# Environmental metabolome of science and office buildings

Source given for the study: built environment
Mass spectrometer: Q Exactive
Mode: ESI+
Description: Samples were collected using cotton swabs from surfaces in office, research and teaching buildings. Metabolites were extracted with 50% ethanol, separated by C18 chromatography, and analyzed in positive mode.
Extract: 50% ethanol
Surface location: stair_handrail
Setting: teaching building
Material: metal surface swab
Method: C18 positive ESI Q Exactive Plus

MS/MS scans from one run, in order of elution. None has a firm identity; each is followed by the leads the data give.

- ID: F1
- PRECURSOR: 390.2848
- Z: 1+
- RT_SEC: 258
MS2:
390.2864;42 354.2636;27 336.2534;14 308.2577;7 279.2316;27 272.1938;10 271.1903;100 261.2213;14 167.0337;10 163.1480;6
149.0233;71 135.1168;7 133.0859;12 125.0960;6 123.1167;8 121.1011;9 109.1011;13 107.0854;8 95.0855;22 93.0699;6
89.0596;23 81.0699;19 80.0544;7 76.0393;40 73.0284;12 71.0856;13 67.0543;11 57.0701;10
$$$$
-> Precursor loses 2 H2O to 354.2636, 3 H2O to 336.2534. Ion C20H40NO6+, likely [M+H]+ of C20H39NO6; structure open. This scan alone may not settle the call.
Structure candidates for C20H39NO6 [M+H]+, most likely first: O=C(O)CNC(=O)CCCCCCCC(O)C(O)CCCCCCCCO (in silico), p=0.10 | something else, p=0.90

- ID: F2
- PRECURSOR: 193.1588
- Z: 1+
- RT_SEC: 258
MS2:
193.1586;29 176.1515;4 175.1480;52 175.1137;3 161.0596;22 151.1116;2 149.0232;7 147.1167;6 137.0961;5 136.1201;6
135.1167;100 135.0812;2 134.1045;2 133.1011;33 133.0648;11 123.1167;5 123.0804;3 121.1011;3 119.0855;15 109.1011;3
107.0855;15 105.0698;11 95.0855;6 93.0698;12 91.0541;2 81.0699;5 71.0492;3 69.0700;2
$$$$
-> Precursor loses H2O to 175.1480. Assigned ions: 175.1480 C13H19+, 135.1167 C10H15+. Ion C13H21O+, likely [M+H]+ of C13H20O; structure open.
Structure candidates for C13H20O [M+H]+, most likely first: Ionone, CC(=O)C=CC1C(C)=CCCC1(C)C, p=0.05 | 1-(3-methyl-6-prop-1-en-2-ylcyclohex-2-en-1-yl)propan-2-one, C=C(C)C1CCC(C)=CC1CC(C)=O, p=0.05 | pseudoionone, CC(=O)C=CC=C(C)CCC=C(C)C, p=0.04 | something else, p=0.86

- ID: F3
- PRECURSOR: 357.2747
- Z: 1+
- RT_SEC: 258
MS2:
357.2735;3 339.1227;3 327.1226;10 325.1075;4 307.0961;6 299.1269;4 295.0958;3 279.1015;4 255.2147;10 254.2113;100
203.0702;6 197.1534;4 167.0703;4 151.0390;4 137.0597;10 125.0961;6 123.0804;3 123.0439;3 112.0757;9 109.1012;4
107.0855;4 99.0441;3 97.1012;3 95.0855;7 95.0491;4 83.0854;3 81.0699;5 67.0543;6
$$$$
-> Fragment formulas: 254.2113 C15H28NO2+, 137.0597 C8H9O2+, 112.0757 C6H10NO+, 95.0855 C7H11+. Tentative composition C19H37N2O4+.
Structure candidates for C19H36N2O4 [M+H]+, most likely first: CCCCCCCC(=O)CCCC(=O)NCCC[N+](C)(C)CC(=O)[O-] (in silico), p=0.11 | something else, p=0.89

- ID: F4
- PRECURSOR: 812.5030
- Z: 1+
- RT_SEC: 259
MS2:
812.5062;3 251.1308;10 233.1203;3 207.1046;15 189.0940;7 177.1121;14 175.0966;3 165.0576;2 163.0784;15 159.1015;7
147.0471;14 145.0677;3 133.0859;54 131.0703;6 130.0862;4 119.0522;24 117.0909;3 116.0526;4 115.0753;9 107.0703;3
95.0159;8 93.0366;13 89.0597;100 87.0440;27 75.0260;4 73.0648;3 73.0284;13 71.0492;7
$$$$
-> Fragments with one fitting formula: 159.1015 C8H15O3+, 133.0859 C6H13O3+, 131.0703 C6H11O3+, 115.0753 C6H11O2+, 89.0597 C4H9O2+, 87.0440 C4H7O2+, 73.0284 C3H5O2+, 71.0492 C4H7O+. Formula: undetermined. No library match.

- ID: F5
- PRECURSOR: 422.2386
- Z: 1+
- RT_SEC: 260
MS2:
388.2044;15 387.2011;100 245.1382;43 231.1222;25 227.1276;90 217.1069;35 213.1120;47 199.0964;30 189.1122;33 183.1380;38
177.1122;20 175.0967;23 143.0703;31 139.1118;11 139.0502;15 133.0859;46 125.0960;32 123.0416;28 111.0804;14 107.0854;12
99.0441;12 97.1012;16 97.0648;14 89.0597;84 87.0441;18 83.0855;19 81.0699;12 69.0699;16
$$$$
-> Precursor loses H2O + NH3 to 387.2011. Fragment formulas: 387.2011 C19H31O8+, 227.1276 C12H19O4+, 213.1120 C11H17O4+, 89.0597 C4H9O2+. Tentative composition C19H36NO9+.

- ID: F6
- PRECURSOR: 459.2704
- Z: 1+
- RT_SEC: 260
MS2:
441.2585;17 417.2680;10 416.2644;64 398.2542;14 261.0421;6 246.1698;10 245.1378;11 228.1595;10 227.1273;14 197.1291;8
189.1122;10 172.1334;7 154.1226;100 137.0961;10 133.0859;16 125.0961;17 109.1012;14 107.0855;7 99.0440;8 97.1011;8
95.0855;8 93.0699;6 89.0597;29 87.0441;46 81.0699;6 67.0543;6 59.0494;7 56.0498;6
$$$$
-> Precursor loses HNCO to 416.2644. Peaks explained: 416.2644 C21H38NO7+, 154.1226 C9H16NO+. Ion C22H39N2O8+, likely [M+H]+ of C22H38N2O8; structure open.

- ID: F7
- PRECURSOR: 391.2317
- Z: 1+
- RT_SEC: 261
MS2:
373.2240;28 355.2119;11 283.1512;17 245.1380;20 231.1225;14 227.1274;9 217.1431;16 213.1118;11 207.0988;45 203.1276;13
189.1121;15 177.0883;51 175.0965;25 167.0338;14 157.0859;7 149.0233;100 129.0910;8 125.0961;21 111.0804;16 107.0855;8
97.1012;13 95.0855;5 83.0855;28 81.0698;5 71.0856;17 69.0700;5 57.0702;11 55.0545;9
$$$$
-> Tentative composition C19H35O8+.

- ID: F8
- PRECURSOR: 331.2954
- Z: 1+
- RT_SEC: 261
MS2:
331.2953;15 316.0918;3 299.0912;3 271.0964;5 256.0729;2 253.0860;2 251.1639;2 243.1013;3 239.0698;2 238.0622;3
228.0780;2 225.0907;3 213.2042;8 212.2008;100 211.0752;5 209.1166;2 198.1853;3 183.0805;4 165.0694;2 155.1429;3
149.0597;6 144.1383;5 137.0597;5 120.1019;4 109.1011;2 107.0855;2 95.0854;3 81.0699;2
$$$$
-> Ion C18H39N2O3+, likely [M]+ of C18H39N2O3; structure open. Likely class: Fatty Acyls. This scan alone may not settle the call.
Structure candidates for C18H39N2O3 [M]+, most likely first: CCCCCCCCCC(=O)NCCC[N+](C)(C)CC(O)CO, p=0.46 | something else, p=0.54
